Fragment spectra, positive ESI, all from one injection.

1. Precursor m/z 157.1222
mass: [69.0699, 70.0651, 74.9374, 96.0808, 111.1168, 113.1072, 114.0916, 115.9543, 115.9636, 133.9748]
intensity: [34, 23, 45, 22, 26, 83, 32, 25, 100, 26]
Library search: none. Formula: undetermined. Small ions: 114.0916 C6H12NO+, 113.1072 C6H13N2+, 111.1168 C8H15+, 96.0808 C6H10N+, 69.0699 C5H9+. The spectrum may be mixed. It comes off at 1280 s. Collision energy 40.

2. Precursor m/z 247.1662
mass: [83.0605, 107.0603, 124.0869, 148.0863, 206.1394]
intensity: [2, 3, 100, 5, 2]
Tentative composition C12H19N6+. It comes off at 1280 s. Collision energy 40.
Peaks:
148.0863 C8H10N3+ loss of C4H9N3
124.0869 C6H10N3+ loss of C6H9N3

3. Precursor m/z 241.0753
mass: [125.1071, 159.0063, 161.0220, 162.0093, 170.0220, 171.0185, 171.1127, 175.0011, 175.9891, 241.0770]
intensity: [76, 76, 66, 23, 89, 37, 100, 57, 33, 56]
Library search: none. Formula: undetermined. Small ions: 125.1071 C7H13N2+. The spectrum may be mixed. It comes off at 1280 s. Collision energy 40.

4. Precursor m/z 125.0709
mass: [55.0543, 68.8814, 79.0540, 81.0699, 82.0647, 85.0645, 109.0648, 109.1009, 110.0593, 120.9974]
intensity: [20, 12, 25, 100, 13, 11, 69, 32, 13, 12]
Likely formula C6H8N2O ([M+H]+, ion C6H9N2O+). It comes off at 1280 s. Collision energy 40.

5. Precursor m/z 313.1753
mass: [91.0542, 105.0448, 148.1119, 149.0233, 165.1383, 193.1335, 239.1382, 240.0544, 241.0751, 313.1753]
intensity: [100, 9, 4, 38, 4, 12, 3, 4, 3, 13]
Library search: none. Candidate ion formulas, none certain: C15H25N2O5+, score 0.95. If right, neutral C15H24N2O5, [M+H]+. Under C15H25N2O5+: fragments: 193.1335 C11H17N2O+, 165.1383 C10H17N2+, 149.0233 C8H5O3+, 105.0448 C6H5N2+, 91.0542 C7H7+. The spectrum may be mixed. It comes off at 1281 s. Collision energy 40.

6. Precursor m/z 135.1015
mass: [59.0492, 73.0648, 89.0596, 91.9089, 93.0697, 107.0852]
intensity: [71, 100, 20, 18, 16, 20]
[M+H]+ of C6H14O3; a weak lead is 2-(2-Ethoxyethoxy)ethanol, CCOCCOCCO or something close to it. Likely class: Organooxygen compounds. It comes off at 1281 s. Collision energy 40.
Structure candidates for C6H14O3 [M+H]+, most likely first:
2-(2-Ethoxyethoxy)ethanol, CCOCCOCCO (0.45)
not listed (0.55)
Peaks:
89.0596 C4H9O2+ loss of C2H6O
73.0648 C4H9O+ loss of C2H6O2
59.0492 C3H7O+ loss of C3H8O2

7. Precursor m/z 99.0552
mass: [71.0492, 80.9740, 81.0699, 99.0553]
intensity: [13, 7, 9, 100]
Tentative composition C4H7N2O+. The spectrum may be mixed. It comes off at 1281 s. Collision energy 40.

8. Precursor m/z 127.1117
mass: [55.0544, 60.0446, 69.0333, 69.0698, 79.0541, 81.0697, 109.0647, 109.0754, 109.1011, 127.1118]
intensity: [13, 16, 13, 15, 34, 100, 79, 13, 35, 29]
Likely formula C8H14O ([M+H]+, ion C8H15O+). It comes off at 1283 s. Collision energy 40.
Peaks:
127.1118 C8H15O+ precursor
109.1011 C8H13+ loss of H2O
81.0697 C6H9+ loss of C2H6O
79.0541 C6H7+ loss of C2H8O
69.0698 C5H9+ loss of C3H6O
69.0333 C4H5O+ loss of C4H10
55.0544 C4H7+ loss of C4H8O

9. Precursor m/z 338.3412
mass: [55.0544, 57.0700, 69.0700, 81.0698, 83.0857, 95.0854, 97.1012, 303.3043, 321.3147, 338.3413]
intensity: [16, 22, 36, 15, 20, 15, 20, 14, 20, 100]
Likely formula C22H43NO ([M+H]+, ion C22H44NO+). Likely class: Fatty Acyls. It comes off at 1284 s. Collision energy 40.
Peaks:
338.3413 C22H44NO+ precursor
321.3147 C22H41O+ loss of NH3
303.3043 C22H39+ loss of H2O + NH3
97.1012 C7H13+
95.0854 C7H11+
83.0857 C6H11+
81.0698 C6H9+
69.0700 C5H9+
57.0700 C4H9+
55.0544 C4H7+

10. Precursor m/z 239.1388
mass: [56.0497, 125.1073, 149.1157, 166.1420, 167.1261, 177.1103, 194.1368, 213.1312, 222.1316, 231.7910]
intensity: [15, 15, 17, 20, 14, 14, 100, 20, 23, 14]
Composition C12H19N2O3+; not identified further. This ion alone may not settle the call. Some main peaks are unassigned, so the spectrum may be mixed. It comes off at 1284 s. Collision energy 40.

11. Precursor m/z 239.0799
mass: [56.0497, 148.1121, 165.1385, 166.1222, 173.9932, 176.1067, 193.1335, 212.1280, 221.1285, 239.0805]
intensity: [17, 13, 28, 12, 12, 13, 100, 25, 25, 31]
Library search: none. Formula: undetermined. Small ions: 56.0497 C3H6N+. The spectrum may be mixed. It comes off at 1285 s. Collision energy 40.

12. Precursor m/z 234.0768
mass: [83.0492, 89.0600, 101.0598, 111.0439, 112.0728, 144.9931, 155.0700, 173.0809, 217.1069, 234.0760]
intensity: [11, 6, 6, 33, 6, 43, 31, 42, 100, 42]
Tentative composition C7H17NNaO4S+. The spectrum may be mixed. It comes off at 1286 s. Collision energy 40.

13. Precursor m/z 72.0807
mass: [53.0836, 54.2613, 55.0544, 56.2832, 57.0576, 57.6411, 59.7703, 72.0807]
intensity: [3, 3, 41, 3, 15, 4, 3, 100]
Likely formula C4H9N ([M+H]+, ion C4H10N+). It comes off at 1286 s. Collision energy 40.
Structure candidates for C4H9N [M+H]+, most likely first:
Pyrrolidine, C1CCNC1 (0.15)
not listed (0.85)
Peaks:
72.0807 C4H10N+ precursor
55.0544 C4H7+ loss of NH3

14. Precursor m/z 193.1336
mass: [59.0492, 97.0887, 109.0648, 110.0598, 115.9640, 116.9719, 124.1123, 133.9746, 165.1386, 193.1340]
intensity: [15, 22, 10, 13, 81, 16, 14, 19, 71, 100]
Composition C11H17N2O+; not identified further. The spectrum may be mixed. It comes off at 1287 s. Collision energy 40.
Peaks:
193.1340 C11H17N2O+ precursor
165.1386 C10H17N2+ loss of CO
124.1123 C8H14N+ loss of C3H3NO
110.0598 C6H8NO+ loss of C5H9N
109.0648 C7H9O+ loss of C4H8N2
59.0492 C3H7O+ loss of C8H10N2

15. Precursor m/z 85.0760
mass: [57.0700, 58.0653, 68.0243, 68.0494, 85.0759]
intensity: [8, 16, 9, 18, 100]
Likely formula C4H8N2 ([M+H]+, ion C4H9N2+). It comes off at 1287 s. Collision energy 40.
Structure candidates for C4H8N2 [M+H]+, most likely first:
2-methyl-4,5-dihydro-1H-imidazole, CC1=NCCN1 (0.08)
2-amino-2-methylpropanenitrile, CC(C)(N)C#N (0.04)
2-methylprop-2-enimidamide, C=C(C)C(=N)N (0.03)
not listed (0.85)
Peaks:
85.0759 C4H9N2+ precursor
68.0494 C4H6N+ loss of NH3
58.0653 C3H8N+ loss of HCN

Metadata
Mass spectrometer: Thermo Q Exactive HF-X Orbitrap
Method: data-dependent MS/MS, positive mode
Run type: pooled QC
Run details: material: Brain; chromatography: HILIC; SeQuant ZIC- pHILIC (150 x 2.1mm,5um)
Project: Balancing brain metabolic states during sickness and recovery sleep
